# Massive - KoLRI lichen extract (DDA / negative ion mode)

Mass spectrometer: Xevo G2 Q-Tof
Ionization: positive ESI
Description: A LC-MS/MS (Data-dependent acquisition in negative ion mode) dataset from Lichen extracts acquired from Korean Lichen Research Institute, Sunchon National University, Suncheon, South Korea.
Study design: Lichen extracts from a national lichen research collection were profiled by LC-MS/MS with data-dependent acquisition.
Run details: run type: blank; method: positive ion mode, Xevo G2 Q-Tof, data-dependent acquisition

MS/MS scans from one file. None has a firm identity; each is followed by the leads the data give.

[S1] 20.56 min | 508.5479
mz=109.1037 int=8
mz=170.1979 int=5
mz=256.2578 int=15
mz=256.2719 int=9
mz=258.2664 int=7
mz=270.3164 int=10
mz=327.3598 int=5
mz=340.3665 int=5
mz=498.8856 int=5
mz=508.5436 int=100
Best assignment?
C34H70NO+; most likely C34H69NO as [M+H]+. No structure assigned.

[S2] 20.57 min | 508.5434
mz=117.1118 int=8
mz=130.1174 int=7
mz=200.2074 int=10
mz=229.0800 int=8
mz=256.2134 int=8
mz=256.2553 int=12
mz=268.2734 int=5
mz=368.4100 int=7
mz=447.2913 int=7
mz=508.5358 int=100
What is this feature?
Ion formula probably C34H70NO+. A better scan would help confirm this.

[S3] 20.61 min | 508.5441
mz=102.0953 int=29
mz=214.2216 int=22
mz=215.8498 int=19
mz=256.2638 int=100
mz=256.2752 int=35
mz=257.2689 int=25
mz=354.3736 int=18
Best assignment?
C34H70NO+; most likely C34H69NO as [M+H]+. No structure assigned.
Annotated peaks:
- 354.3736 = C23H48NO+ loss of C11H22
- 256.2638 = C16H34NO+
Chance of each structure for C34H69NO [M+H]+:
- N-octadecylhexadecanamide, CCCCCCCCCCCCCCCCCCNC(=O)CCCCCCCCCCCCCCC: 0.43
- not listed: 0.57

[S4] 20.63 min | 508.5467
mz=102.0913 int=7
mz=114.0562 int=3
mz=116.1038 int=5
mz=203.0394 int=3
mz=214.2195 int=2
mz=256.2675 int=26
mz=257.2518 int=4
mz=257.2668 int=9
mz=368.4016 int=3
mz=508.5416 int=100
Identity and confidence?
Ion formula probably C34H70NO+.

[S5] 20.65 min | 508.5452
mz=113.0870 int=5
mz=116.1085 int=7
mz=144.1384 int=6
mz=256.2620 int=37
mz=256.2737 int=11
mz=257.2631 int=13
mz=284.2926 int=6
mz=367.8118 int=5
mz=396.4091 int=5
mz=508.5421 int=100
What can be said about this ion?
Ion formula probably C34H70NO+.
Annotated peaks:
- 508.5421 = C34H70NO+ (precursor)
- 284.2926 = C18H38NO+
- 256.2620 = C16H34NO+
- 144.1384 = C8H18NO+
- 116.1085 = C6H14NO+
Chance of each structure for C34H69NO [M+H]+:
- N-octadecylhexadecanamide, CCCCCCCCCCCCCCCCCCNC(=O)CCCCCCCCCCCCCCC: 0.43
- not listed: 0.57

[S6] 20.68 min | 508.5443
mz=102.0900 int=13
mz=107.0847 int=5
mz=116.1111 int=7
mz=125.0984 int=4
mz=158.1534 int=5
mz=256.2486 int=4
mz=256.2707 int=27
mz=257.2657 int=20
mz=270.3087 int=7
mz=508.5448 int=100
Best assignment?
Ion formula probably C34H70NO+. A better scan would help confirm this.

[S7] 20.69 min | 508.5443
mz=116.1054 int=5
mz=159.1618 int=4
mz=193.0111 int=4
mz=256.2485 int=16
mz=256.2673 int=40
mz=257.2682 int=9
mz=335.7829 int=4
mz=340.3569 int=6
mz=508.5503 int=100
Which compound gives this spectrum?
C34H70NO+; most likely C34H69NO as [M+H]+. No structure assigned.

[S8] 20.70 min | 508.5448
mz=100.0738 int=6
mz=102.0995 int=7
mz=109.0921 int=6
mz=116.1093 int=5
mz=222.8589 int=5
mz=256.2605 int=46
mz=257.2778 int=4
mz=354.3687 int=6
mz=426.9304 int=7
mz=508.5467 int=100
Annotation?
Ion formula probably C34H70NO+.

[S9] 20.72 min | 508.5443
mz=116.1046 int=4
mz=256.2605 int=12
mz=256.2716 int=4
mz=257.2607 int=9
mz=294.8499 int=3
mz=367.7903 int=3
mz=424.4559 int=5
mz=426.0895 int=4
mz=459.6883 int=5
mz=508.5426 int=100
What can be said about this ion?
Ion formula probably C34H70NO+. A better scan would help confirm this.

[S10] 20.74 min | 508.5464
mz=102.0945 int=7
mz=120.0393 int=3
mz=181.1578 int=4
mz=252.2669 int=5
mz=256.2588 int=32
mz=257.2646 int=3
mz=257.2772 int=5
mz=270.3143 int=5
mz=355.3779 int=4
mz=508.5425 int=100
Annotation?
Ion formula probably C34H70NO+.

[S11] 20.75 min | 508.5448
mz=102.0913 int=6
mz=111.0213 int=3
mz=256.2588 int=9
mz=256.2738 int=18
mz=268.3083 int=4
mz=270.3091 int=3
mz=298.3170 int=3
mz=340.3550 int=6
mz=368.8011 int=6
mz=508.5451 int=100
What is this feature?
[M+H]+ of C34H69NO; a weak lead is N-octadecylhexadecanamide, CCCCCCCCCCCCCCCCCCNC(=O)CCCCCCCCCCCCCCC or something close to it.

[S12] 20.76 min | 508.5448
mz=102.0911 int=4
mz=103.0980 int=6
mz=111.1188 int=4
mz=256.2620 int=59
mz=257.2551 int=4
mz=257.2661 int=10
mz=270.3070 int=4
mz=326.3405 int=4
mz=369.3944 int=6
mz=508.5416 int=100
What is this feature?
[M+H]+ of C34H69NO; a weak lead is N-octadecylhexadecanamide, CCCCCCCCCCCCCCCCCCNC(=O)CCCCCCCCCCCCCCC or something close to it.
Annotated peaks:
- 508.5416 = C34H70NO+ (precursor)
- 326.3405 = C21H44NO+ loss of C13H26
- 256.2620 = C16H34NO+
- 102.0911 = C5H12NO+
Chance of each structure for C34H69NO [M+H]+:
- N-octadecylhexadecanamide, CCCCCCCCCCCCCCCCCCNC(=O)CCCCCCCCCCCCCCC: 0.60
- not listed: 0.40

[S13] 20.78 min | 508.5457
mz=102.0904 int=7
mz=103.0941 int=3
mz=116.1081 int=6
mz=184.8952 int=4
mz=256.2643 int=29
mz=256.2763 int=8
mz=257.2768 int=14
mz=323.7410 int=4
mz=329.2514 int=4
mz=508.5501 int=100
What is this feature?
Ion formula probably C34H70NO+.
Annotated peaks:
- 508.5501 = C34H70NO+ (precursor)
- 256.2643 = C16H34NO+
- 116.1081 = C6H14NO+
- 102.0904 = C5H12NO+
Chance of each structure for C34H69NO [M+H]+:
- N-octadecylhexadecanamide, CCCCCCCCCCCCCCCCCCNC(=O)CCCCCCCCCCCCCCC: 0.43
- not listed: 0.57

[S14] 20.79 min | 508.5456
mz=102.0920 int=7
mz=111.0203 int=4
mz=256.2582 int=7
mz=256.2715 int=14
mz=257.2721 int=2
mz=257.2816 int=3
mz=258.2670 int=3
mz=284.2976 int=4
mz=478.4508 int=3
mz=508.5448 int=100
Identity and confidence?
Ion formula probably C34H70NO+. A better scan would help confirm this.

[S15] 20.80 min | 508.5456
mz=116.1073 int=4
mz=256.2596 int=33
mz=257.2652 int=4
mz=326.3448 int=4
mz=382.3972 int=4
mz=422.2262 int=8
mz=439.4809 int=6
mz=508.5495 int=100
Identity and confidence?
Ion formula probably C34H70NO+.

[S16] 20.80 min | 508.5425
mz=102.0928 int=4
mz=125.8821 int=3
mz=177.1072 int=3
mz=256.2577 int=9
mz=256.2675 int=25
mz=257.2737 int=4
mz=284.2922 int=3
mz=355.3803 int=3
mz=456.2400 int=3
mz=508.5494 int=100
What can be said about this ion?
Ion formula probably C34H70NO+. A better scan would help confirm this.

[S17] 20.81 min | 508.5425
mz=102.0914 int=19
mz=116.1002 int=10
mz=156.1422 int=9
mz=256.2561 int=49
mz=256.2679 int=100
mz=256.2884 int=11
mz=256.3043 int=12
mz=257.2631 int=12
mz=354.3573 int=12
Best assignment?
Ion formula probably C34H70NO+. A better scan would help confirm this.

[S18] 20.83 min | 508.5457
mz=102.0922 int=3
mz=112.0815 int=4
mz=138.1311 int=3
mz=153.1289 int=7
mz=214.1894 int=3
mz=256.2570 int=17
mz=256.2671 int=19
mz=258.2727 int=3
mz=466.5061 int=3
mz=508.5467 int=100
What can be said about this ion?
Ion formula probably C34H70NO+. A better scan would help confirm this.

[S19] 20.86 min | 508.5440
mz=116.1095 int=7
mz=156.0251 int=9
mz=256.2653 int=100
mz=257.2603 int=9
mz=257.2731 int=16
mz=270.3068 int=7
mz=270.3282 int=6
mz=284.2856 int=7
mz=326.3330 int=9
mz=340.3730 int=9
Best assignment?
Ion formula probably C34H70NO+. A better scan would help confirm this.
Annotated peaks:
- 256.2653 = C16H34NO+
Chance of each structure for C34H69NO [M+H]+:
- N-octadecylhexadecanamide, CCCCCCCCCCCCCCCCCCNC(=O)CCCCCCCCCCCCCCC: 0.29
- not listed: 0.71

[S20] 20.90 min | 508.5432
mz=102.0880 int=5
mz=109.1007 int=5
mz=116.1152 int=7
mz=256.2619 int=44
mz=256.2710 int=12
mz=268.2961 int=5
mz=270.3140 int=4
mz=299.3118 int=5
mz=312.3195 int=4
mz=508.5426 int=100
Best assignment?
C34H70NO+; most likely C34H69NO as [M+H]+. No structure assigned.
Annotated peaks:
- 508.5426 = C34H70NO+ (precursor)
- 270.3140 = C18H40N+
- 256.2619 = C16H34NO+
- 109.1007 = C8H13+
Chance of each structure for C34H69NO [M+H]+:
- N-octadecylhexadecanamide, CCCCCCCCCCCCCCCCCCNC(=O)CCCCCCCCCCCCCCC: 0.46
- not listed: 0.54

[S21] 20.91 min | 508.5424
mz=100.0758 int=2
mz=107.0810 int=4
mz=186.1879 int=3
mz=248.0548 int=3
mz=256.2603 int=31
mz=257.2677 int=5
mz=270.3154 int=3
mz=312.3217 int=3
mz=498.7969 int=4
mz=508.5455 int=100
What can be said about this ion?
Ion formula probably C34H70NO+.

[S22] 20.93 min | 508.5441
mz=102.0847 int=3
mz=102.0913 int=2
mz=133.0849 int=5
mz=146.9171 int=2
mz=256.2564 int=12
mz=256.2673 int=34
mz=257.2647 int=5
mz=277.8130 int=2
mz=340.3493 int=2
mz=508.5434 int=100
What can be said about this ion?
Ion formula probably C34H70NO+.

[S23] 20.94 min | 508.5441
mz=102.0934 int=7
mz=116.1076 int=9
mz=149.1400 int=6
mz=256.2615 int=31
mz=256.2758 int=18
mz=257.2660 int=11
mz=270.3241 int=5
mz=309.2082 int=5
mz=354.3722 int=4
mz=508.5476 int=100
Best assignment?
C34H70NO+; most likely C34H69NO as [M+H]+. No structure assigned.
Annotated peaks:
- 508.5476 = C34H70NO+ (precursor)
- 354.3722 = C23H48NO+ loss of C11H22
- 256.2615 = C16H34NO+
- 116.1076 = C6H14NO+
Chance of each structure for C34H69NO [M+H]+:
- N-octadecylhexadecanamide, CCCCCCCCCCCCCCCCCCNC(=O)CCCCCCCCCCCCCCC: 0.46
- not listed: 0.54

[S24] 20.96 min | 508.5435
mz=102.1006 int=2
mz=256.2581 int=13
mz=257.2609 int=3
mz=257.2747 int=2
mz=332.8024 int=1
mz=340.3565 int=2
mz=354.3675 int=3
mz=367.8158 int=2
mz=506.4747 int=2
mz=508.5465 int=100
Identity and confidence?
Ion formula probably C34H70NO+.

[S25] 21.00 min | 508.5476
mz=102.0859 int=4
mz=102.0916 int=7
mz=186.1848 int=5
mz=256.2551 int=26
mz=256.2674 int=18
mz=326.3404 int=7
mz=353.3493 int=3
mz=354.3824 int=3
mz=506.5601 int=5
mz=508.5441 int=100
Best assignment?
Ion formula probably C34H70NO+. A better scan would help confirm this.

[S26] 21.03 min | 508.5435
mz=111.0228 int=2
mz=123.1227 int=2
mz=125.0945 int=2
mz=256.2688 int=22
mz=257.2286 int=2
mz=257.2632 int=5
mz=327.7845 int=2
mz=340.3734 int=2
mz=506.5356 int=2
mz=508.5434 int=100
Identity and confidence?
Ion formula probably C34H70NO+. A better scan would help confirm this.

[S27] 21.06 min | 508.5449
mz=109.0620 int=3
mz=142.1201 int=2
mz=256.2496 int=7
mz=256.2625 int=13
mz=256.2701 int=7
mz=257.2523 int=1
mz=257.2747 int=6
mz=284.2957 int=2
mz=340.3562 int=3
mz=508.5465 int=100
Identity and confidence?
Ion formula probably C34H70NO+.

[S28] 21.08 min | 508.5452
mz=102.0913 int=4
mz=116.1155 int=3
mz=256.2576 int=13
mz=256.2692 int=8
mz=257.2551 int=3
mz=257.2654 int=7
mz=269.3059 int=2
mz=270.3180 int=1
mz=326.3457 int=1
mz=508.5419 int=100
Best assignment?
Ion formula probably C34H70NO+.

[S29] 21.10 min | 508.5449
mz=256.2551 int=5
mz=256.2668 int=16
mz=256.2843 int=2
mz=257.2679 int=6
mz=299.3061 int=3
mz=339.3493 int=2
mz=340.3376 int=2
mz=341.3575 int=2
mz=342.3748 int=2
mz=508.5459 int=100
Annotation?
Ion formula probably C34H70NO+.

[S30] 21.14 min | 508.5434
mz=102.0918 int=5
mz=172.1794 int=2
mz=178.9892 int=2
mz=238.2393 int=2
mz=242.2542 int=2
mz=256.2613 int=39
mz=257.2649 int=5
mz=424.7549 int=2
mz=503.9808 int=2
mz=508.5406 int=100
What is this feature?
C34H70NO+; most likely C34H69NO as [M+H]+. No structure assigned.
Annotated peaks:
- 508.5406 = C34H70NO+ (precursor)
- 256.2613 = C16H34NO+
- 102.0918 = C5H12NO+
Chance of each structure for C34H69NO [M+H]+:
- N-octadecylhexadecanamide, CCCCCCCCCCCCCCCCCCNC(=O)CCCCCCCCCCCCCCC: 0.45
- not listed: 0.55

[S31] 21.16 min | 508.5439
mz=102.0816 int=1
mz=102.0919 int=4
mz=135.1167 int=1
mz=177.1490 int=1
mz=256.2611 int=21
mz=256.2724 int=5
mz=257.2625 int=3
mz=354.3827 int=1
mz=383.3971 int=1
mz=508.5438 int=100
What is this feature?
[M+H]+ of C34H69NO; a weak lead is N-octadecylhexadecanamide, CCCCCCCCCCCCCCCCCCNC(=O)CCCCCCCCCCCCCCC or something close to it. A better scan would help confirm this.
Annotated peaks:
- 508.5438 = C34H70NO+ (precursor)
- 256.2611 = C16H34NO+
- 135.1167 = C10H15+
- 102.0919 = C5H12NO+
Chance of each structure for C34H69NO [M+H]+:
- N-octadecylhexadecanamide, CCCCCCCCCCCCCCCCCCNC(=O)CCCCCCCCCCCCCCC: 0.52
- not listed: 0.48

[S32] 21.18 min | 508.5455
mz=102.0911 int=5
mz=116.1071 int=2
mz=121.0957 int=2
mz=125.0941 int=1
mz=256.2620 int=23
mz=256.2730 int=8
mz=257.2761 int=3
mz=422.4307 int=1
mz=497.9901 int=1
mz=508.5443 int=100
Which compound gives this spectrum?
Ion formula probably C34H70NO+. A better scan would help confirm this.
Annotated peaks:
- 508.5443 = C34H70NO+ (precursor)
- 256.2620 = C16H34NO+
- 116.1071 = C6H14NO+
- 102.0911 = C5H12NO+
Chance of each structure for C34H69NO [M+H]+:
- N-octadecylhexadecanamide, CCCCCCCCCCCCCCCCCCNC(=O)CCCCCCCCCCCCCCC: 0.24
- not listed: 0.76

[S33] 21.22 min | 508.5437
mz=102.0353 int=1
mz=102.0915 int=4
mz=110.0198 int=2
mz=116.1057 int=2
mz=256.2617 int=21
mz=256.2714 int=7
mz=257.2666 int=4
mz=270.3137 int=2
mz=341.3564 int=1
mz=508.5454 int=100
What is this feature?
[M+H]+ of C34H69NO; probably N-octadecylhexadecanamide, CCCCCCCCCCCCCCCCCCNC(=O)CCCCCCCCCCCCCCC or a near isomer.
Annotated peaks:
- 508.5454 = C34H70NO+ (precursor)
- 270.3137 = C18H40N+
- 256.2617 = C16H34NO+
- 116.1057 = C6H14NO+
- 102.0915 = C5H12NO+
Chance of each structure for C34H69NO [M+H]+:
- N-octadecylhexadecanamide, CCCCCCCCCCCCCCCCCCNC(=O)CCCCCCCCCCCCCCC: 0.72
- not listed: 0.28

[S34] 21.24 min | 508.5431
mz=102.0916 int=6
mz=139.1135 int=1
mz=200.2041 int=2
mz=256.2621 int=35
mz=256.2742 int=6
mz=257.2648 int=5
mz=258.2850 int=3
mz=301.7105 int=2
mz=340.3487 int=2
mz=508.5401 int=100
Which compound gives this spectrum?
C34H70NO+; most likely C34H69NO as [M+H]+. No structure assigned.
Annotated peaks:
- 508.5401 = C34H70NO+ (precursor)
- 256.2621 = C16H34NO+
- 102.0916 = C5H12NO+
Chance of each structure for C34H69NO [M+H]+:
- N-octadecylhexadecanamide, CCCCCCCCCCCCCCCCCCNC(=O)CCCCCCCCCCCCCCC: 0.38
- not listed: 0.62
